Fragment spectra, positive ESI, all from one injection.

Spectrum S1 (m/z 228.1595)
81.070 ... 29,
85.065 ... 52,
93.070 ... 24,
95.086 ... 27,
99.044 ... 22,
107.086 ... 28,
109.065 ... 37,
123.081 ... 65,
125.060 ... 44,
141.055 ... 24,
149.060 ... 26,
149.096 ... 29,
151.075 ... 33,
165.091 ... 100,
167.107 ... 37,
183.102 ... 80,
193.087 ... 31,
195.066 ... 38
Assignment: Likely formula C12H18O3 ([M+NH4]+, ion C12H22NO3+). Estimated probability 0.76. Eluted at 1.5 min.
Peaks:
- m/z 183.102 C10H15O3+
- m/z 167.107 C10H15O2+
- m/z 165.091 C10H13O2+
- m/z 151.075 C9H11O2+
- m/z 149.096 C10H13O+
- m/z 141.055 C7H9O3+
- m/z 125.060 C7H9O2+
- m/z 109.065 C7H9O+
- m/z 107.086 C8H11+
- m/z 99.044 C5H7O2+
- m/z 95.086 C7H11+
- m/z 93.070 C7H9+
- m/z 85.065 C5H9O+
- m/z 81.070 C6H9+

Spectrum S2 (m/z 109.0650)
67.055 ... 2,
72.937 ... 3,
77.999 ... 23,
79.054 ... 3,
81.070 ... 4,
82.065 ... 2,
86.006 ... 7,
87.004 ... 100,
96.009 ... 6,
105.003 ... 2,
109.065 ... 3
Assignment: Ion formula C7H9O+; adduct and structure open. May be an in-source fragment. Much of the strong signal is not assigned to this ion. Eluted at 1.6 min.

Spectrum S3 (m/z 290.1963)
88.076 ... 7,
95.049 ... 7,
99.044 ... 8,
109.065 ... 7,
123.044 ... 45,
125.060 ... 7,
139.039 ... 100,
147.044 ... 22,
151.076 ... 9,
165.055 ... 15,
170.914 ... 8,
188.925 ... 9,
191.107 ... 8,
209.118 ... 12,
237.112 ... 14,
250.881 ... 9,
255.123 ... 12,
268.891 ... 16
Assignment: Tentative composition C14H28NO5+. A better scan would help confirm this. Estimated probability 0.79. Eluted at 1.7 min.
Peaks:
- m/z 209.118 C12H17O3+
- m/z 191.107 C12H15O2+
- m/z 151.076 C9H11O2+
- m/z 147.044 C9H7O2+
- m/z 139.039 C7H7O3+
- m/z 125.060 C7H9O2+
- m/z 123.044 C7H7O2+
- m/z 109.065 C7H9O+
- m/z 99.044 C5H7O2+
- m/z 95.049 C6H7O+
- m/z 88.076 C4H10NO+

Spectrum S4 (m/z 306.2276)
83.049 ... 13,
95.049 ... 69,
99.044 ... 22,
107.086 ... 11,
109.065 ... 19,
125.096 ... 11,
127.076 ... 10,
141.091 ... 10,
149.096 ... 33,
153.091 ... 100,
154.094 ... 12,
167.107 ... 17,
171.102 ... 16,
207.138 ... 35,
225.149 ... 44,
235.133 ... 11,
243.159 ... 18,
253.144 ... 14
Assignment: Tentative composition C15H32NO5+. Estimated probability 0.69. Eluted at 1.4 min.
Peaks:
- m/z 243.159 C13H23O4+
- m/z 225.149 C13H21O3+
- m/z 207.138 C13H19O2+
- m/z 167.107 C10H15O2+
- m/z 153.091 C9H13O2+
- m/z 149.096 C10H13O+
- m/z 141.091 C8H13O2+
- m/z 127.076 C7H11O2+
- m/z 125.096 C8H13O+
- m/z 109.065 C7H9O+
- m/z 107.086 C8H11+
- m/z 99.044 C5H7O2+
- m/z 95.049 C6H7O+
- m/z 83.049 C5H7O+

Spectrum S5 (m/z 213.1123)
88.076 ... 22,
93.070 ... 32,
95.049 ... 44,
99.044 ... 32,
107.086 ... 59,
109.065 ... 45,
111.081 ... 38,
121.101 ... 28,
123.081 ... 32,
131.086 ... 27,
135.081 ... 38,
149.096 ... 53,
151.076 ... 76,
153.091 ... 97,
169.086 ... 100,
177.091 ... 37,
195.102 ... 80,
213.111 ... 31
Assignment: Ion formula C11H17O4+; adduct and structure open. A better scan would help confirm this. Estimated probability 0.98. Eluted at 1.5 min.
Peaks:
- m/z 213.111 precursor
- m/z 195.102 C11H15O3+
- m/z 177.091 C11H13O2+
- m/z 169.086 C9H13O3+
- m/z 153.091 C9H13O2+
- m/z 151.076 C9H11O2+
- m/z 149.096 C10H13O+
- m/z 135.081 C9H11O+
- m/z 131.086 C10H11+
- m/z 121.101 C9H13+
- m/z 111.081 C7H11O+
- m/z 109.065 C7H9O+
- m/z 107.086 C8H11+
- m/z 99.044 C5H7O2+
- m/z 95.049 C6H7O+
- m/z 93.070 C7H9+

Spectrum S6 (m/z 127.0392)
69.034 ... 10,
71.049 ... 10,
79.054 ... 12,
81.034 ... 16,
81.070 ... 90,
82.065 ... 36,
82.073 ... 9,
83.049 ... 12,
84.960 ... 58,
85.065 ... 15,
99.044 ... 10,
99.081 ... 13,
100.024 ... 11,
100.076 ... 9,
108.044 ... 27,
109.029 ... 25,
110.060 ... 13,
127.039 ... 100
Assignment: Tentative composition C6H7O3+. A better scan would help confirm this. Much of the strong signal is not assigned to this ion. Eluted at 1.6 min.

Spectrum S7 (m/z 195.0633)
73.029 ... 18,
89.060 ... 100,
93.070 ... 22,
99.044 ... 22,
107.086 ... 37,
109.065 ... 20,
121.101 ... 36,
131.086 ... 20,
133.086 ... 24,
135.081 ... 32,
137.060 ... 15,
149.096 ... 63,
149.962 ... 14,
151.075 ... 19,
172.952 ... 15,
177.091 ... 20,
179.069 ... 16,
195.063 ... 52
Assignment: Ion formula C8H12NaO4+; adduct and structure open. This ion alone may not settle the call. Eluted at 1.5 min.

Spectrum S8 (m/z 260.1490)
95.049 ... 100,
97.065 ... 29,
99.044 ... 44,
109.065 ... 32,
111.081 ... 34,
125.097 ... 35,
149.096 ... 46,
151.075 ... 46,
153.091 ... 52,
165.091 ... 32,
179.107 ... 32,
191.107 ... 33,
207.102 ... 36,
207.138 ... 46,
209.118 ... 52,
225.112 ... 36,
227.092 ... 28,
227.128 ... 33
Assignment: Tentative composition C12H22NO5+. Estimated probability 0.77. Eluted at 1.6 min.
Peaks:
- m/z 225.112 C12H17O4+
- m/z 207.102 C12H15O3+
- m/z 179.107 C11H15O2+
- m/z 165.091 C10H13O2+
- m/z 153.091 C9H13O2+
- m/z 151.075 C9H11O2+
- m/z 149.096 C10H13O+
- m/z 125.097 C8H13O+
- m/z 111.081 C7H11O+
- m/z 109.065 C7H9O+
- m/z 99.044 C5H7O2+
- m/z 97.065 C6H9O+
- m/z 95.049 C6H7O+

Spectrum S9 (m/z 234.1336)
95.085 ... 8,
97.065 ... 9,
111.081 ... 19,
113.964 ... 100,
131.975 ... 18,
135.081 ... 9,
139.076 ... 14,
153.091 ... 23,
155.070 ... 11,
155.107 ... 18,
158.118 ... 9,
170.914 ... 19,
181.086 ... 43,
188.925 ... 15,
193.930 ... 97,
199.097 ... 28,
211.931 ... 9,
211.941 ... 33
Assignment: Likely formula C10H16O5 ([M+NH4]+, ion C10H20NO5+). Much of the strong signal is not assigned to this ion. Eluted at 1.5 min.

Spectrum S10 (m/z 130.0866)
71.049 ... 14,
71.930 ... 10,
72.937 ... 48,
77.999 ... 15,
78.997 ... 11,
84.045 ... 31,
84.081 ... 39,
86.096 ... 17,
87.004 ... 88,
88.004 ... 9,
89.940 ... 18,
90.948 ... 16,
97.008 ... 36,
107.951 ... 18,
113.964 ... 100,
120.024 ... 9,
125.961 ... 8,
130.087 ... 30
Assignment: Likely formula C6H11NO2 ([M+H]+, ion C6H12NO2+). Much of the strong signal is not assigned to this ion. Eluted at 1.6 min.

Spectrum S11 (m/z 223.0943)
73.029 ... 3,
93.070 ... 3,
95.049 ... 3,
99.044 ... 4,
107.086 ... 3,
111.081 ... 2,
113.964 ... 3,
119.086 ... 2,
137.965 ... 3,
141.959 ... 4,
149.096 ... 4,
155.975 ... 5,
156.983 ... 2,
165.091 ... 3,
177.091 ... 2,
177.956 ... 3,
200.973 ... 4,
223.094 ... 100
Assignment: Likely formula C10H16O4 ([M+Na]+, ion C10H16NaO4+). A better scan would help confirm this. Estimated probability 0.72. Eluted at 1.7 min.
Peaks:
- m/z 223.094 precursor
- m/z 165.091 C10H13O2+
- m/z 149.096 C10H13O+
- m/z 119.086 C9H11+
- m/z 111.081 C7H11O+
- m/z 107.086 C8H11+
- m/z 99.044 C5H7O2+
- m/z 95.049 C6H7O+
- m/z 93.070 C7H9+
- m/z 73.029 C3H5O2+

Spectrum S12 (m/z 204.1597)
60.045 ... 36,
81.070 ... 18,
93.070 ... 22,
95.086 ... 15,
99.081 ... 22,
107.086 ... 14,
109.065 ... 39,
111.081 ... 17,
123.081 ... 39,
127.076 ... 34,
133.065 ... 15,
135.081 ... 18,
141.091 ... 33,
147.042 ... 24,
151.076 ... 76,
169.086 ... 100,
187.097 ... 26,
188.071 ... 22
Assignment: Ion formula C10H22NO3+; adduct and structure open. A better scan would help confirm this. Much of the strong signal is not assigned to this ion. Eluted at 1.4 min.

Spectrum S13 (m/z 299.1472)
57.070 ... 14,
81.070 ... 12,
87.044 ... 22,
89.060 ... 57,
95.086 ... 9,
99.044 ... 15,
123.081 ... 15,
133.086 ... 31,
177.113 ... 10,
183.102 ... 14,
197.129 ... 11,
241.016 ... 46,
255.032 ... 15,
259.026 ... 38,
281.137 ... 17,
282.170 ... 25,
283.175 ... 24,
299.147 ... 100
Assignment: Mass differences fit H2O to 281.137. By mass alone: 133.086 C6H13O3+, 99.044 C5H7O2+, 95.086 C7H11+, 89.060 C4H9O2+, 87.044 C4H7O2+, 81.070 C6H9+, 57.070 C4H9+. Possible markers: 133.086 (polyethylene glycol unit), 89.060 (polyethylene glycol unit). Eluted at 1.7 min.

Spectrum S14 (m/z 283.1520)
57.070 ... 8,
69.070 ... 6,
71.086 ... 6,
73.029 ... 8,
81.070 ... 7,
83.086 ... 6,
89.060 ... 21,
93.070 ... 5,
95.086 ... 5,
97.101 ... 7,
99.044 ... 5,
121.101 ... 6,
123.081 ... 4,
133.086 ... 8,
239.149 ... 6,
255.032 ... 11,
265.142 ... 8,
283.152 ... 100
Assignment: Tentative composition C13H24NaO5+. The call may need more than this one scan. Estimated probability 0.57. Eluted at 1.5 min.
Peaks:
- m/z 283.152 precursor
- m/z 265.142 C13H22NaO4+
- m/z 133.086 C6H13O3+
- m/z 121.101 C9H13+
- m/z 99.044 C5H7O2+
- m/z 97.101 C7H13+
- m/z 95.086 C7H11+
- m/z 93.070 C7H9+
- m/z 89.060 C4H9O2+
- m/z 83.086 C6H11+
- m/z 81.070 C6H9+
- m/z 73.029 C3H5O2+
- m/z 71.086 C5H11+
- m/z 69.070 C5H9+
- m/z 57.070 C4H9+

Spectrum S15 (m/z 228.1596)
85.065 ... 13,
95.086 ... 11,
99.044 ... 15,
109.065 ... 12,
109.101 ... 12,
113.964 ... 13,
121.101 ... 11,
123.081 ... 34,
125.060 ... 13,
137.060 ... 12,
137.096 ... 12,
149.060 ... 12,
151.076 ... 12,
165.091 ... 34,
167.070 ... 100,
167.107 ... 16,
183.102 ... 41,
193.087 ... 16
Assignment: Likely formula C12H18O3 ([M+NH4]+, ion C12H22NO3+). Estimated probability 0.93. Eluted at 1.7 min.
Peaks:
- m/z 183.102 C10H15O3+
- m/z 167.107 C10H15O2+
- m/z 165.091 C10H13O2+
- m/z 151.076 C9H11O2+
- m/z 137.096 C9H13O+
- m/z 125.060 C7H9O2+
- m/z 121.101 C9H13+
- m/z 109.101 C8H13+
- m/z 109.065 C7H9O+
- m/z 99.044 C5H7O2+
- m/z 95.086 C7H11+
- m/z 85.065 C5H9O+

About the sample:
Organism or sample type: Homo sapiens
Instrument: Q Exactive
Study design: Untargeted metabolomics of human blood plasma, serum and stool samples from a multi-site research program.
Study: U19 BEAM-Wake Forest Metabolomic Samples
Keywords: Serum, Plasma, Fecal
Repository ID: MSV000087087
